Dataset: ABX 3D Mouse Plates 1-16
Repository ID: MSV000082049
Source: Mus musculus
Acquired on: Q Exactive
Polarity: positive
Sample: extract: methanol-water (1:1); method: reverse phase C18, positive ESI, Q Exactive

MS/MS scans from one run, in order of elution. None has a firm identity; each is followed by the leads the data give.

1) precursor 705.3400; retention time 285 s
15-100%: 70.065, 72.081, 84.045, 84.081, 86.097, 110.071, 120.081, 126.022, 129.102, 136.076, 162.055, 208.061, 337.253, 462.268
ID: Low-mass fragments fit 120.081 C8H10N+, 86.097 C5H12N+, 84.081 C5H10N+, 72.081 C4H10N+, 70.065 C4H8N+.

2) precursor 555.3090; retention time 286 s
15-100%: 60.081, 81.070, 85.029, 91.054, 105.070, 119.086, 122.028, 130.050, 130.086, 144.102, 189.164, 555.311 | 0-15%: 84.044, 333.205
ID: Low-mass fragments fit 130.050 C5H8NO3+, 119.086 C9H11+, 91.054 C7H7+, 85.029 C4H5O2+, 60.081 C3H10N+. Candidate ion formulas, none certain: C28H47N2O7S+ (score 0.33, explains 96%).

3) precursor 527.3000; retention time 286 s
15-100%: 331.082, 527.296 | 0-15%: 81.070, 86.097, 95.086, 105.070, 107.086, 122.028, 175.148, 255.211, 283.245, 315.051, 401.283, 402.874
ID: Low-mass fragments fit 107.086 C8H11+, 105.070 C8H9+, 95.086 C7H11+, 86.097 C5H12N+, 81.070 C6H9+.

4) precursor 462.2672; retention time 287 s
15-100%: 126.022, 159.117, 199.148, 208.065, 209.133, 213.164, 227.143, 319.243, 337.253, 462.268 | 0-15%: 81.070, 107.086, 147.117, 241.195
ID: Best ion formula, uncertain: C26H40NO4S+.

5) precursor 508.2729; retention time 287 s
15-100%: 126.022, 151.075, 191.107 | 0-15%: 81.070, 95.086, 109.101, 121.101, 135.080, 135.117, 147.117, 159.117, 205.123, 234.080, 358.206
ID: Likely formula C27H41NO6S ([M+H]+, ion C27H42NO6S+). A better scan would help confirm this.
Structure candidates for C27H41NO6S [M+H]+, most likely first: CC(=CCCC1(C)CCc2cc(O)c(C)c(C)c2O1)CCC=C(C)CCC(=O)NCCS(=O)(=O)O (in silico) 0.17 | something else 0.83

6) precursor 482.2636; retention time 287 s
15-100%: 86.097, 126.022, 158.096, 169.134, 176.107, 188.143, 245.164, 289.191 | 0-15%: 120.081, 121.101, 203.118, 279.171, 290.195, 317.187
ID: Low-mass fragments fit 169.134 C9H17N2O+, 158.096 C11H12N+, 121.101 C9H13+, 120.081 C8H10N+, 86.097 C5H12N+.

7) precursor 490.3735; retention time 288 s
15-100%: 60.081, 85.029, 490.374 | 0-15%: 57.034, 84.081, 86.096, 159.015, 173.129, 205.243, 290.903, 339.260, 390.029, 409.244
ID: Likely formula C26H51NO7 ([M+H]+, ion C26H52NO7+).
Structure candidates for C26H51NO7 [M+H]+, most likely first: C[N+](C)(C)CC(CC(=O)[O-])OC(=O)CCCCCCCCCCCCCCCOCC(O)CO (in silico) 0.15 | something else 0.85

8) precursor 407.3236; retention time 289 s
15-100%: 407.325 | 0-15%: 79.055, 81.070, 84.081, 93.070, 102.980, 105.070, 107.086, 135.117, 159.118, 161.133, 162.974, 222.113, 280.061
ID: Low-mass fragments fit 161.133 C12H17+, 135.117 C10H15+, 107.086 C8H11+, 105.070 C8H9+, 81.070 C6H9+.

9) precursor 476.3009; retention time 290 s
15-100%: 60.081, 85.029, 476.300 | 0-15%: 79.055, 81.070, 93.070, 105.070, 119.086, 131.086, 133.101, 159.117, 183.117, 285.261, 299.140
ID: A weak lead: CAR 20:6;O2, C27H41NO6, [M+H]+.

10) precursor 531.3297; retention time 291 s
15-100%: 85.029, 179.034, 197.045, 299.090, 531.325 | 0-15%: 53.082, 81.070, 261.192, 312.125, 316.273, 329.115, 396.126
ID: Low-mass fragments fit 85.029 C4H5O2+, 81.070 C6H9+.

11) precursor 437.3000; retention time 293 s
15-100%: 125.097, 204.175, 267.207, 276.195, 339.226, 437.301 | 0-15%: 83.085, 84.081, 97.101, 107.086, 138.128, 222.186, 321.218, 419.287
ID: Best ion formula, uncertain: C24H41N2O5+.

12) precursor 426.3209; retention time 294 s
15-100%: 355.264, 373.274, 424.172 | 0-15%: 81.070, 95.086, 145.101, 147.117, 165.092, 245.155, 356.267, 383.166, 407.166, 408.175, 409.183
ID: [M+NH4]+ of C24H40O5; probably cholic acid, CC(CCC(=O)O)C1CCC2C3C(O)CC4CC(O)CCC4(C)C3CC(O)C12C or a near isomer.
Structure candidates for C24H40O5 [M+NH4]+, most likely first: cholic acid, CC(CCC(=O)O)C1CCC2C3C(O)CC4CC(O)CCC4(C)C3CC(O)C12C 0.37 | 6a,12a-Dihydroxylithocholic acid, CC(CCC(=O)O)C1CCC2C3CC(O)C4CC(O)CCC4(C)C3CC(O)C12C 0.05 | avicholic acid, CC(CCC(=O)O)C1C(O)CC2C3C(O)CC4CC(O)CCC4(C)C3CCC21C 0.04 | something else 0.54

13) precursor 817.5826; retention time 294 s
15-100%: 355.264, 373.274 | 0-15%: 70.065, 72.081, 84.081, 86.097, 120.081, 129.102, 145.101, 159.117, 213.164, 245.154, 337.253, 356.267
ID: Low-mass fragments fit 86.097 C5H12N+, 72.081 C4H10N+, 70.065 C4H8N+.

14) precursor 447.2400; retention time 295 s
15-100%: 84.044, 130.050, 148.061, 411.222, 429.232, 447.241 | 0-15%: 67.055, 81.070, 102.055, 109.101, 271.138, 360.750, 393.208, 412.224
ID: Neutral losses: 3 H2O to 393.208. Low-mass fragments fit 130.050 C5H8NO3+, 102.055 C4H8NO2+, 84.044 C4H6NO+, 81.070 C6H9+, 67.055 C5H7+.

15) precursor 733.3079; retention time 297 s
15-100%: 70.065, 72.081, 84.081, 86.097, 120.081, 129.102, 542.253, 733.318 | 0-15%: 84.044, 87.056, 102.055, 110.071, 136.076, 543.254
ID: Low-mass fragments fit 120.081 C8H10N+, 86.097 C5H12N+, 84.081 C5H10N+, 72.081 C4H10N+, 70.065 C4H8N+.

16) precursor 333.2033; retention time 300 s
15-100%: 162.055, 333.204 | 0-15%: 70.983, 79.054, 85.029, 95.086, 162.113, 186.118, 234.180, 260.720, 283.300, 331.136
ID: Low-mass fragments fit 162.113 C7H16NO3+, 95.086 C7H11+, 85.029 C4H5O2+, 79.054 C6H7+.

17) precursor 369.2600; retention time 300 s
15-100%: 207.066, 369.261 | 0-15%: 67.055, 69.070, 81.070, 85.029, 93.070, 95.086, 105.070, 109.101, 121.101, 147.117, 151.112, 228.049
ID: Low-mass fragments fit 95.086 C7H11+, 93.070 C7H9+, 85.029 C4H5O2+, 81.070 C6H9+, 69.070 C5H9+.

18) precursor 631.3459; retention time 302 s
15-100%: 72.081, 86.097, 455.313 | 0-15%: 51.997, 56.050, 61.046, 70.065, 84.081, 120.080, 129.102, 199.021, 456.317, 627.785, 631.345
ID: Neutral losses: C6H8O6 to 455.313. Low-mass fragments fit 120.080 C8H10N+, 86.097 C5H12N+, 84.081 C5H10N+, 72.081 C4H10N+, 70.065 C4H8N+.

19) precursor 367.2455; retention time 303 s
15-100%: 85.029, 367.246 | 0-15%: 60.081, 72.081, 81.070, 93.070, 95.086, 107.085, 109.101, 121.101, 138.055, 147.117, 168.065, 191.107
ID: Low-mass fragments fit 138.055 C7H8NO2+, 109.101 C8H13+, 95.086 C7H11+, 85.029 C4H5O2+, 81.070 C6H9+.

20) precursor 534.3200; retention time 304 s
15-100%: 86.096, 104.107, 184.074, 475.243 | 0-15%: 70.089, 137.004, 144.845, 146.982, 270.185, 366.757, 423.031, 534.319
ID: A weak lead: LPC 16:0;O, C24H50NO8P, [M+Na]+.

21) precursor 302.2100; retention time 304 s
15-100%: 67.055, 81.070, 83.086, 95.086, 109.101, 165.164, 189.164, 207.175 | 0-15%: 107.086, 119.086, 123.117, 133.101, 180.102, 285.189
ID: Low-mass fragments fit 165.164 C12H21+, 109.101 C8H13+, 95.086 C7H11+, 81.070 C6H9+, 67.055 C5H7+.

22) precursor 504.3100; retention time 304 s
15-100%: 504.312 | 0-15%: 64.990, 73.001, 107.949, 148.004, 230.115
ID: Likely formula C27H47NO4S ([M+Na]+, ion C27H47NNaO4S+). This ion alone may not settle the call.

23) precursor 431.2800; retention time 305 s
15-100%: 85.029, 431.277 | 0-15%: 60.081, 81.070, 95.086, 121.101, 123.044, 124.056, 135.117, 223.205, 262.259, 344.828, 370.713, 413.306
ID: Low-mass fragments fit 135.117 C10H15+, 95.086 C7H11+, 85.029 C4H5O2+, 81.070 C6H9+, 60.081 C3H10N+.

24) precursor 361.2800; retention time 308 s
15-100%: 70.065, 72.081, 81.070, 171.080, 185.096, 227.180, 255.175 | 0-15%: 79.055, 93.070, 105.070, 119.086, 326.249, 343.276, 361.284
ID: Low-mass fragments fit 119.086 C9H11+, 93.070 C7H9+, 81.070 C6H9+, 72.081 C4H10N+, 70.065 C4H8N+.

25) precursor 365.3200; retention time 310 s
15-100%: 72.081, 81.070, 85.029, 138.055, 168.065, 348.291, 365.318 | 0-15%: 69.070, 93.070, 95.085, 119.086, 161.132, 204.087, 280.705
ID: Low-mass fragments fit 138.055 C7H8NO2+, 95.085 C7H11+, 85.029 C4H5O2+, 81.070 C6H9+, 72.081 C4H10N+.

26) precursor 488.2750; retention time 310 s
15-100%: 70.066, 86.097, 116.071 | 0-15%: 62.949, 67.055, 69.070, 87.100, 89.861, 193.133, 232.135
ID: Best ion formula, uncertain: C26H38N3O6+. Likely class: Carboxylic acids and derivatives.

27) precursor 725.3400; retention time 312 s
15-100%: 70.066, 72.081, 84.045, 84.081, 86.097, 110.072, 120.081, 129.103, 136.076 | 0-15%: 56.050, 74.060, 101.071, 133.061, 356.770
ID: Low-mass fragments fit 120.081 C8H10N+, 86.097 C5H12N+, 84.081 C5H10N+, 72.081 C4H10N+, 70.066 C4H8N+.

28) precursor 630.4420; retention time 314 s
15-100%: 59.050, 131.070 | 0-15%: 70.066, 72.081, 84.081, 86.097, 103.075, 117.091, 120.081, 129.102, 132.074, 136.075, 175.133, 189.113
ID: Best ion formula, uncertain: C30H64NO12+.
Structure candidates for C30H60O12 [M+NH4]+, most likely first: CC(O)COC(C)COC(C)COC(C)COC(C)COC(C)COC(C)COC(C)COC(C)COC(C)C(=O)O (in silico) 0.07 | CC(O)COC(C)COC(C)COC(C)COC(C)COC(C)COC(C)COC(C)COC(C)COCCC(=O)O 0.04 | something else 0.89

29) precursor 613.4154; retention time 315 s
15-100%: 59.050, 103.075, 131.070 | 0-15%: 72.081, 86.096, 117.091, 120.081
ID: Best ion formula, uncertain: C30H61O12+. This ion alone may not settle the call.
